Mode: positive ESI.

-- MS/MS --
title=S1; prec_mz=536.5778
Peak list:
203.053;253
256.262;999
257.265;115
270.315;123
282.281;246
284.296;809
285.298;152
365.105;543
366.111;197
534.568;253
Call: Tentative composition C36H74NO+. Eluted at 12.8 min.

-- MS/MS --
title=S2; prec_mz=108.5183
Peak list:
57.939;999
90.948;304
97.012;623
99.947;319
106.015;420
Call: Likely inorganic or metal-containing ion. This scan alone may not settle the call. Confidence 0.78. Eluted at 13.2 min.

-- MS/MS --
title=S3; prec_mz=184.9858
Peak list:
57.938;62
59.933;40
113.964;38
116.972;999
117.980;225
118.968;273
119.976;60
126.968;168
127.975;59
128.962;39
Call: Likely inorganic or metal-containing ion. Confidence 0.80. Eluted at 13.2 min.

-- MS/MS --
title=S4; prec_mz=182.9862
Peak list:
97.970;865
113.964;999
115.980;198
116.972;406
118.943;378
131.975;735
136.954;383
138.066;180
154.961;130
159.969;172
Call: Likely inorganic or metal-containing ion. Confidence 0.80. Eluted at 13.4 min.

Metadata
Source given for the study: food metagenome
Acquired on: maXis
Method: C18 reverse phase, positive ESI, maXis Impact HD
Material: beverage
Extract: ethanol-water
Data set: GFOP - Food - Plate1-26;28
Keywords: Food, Global FoodOmics, GFOP, Beverage
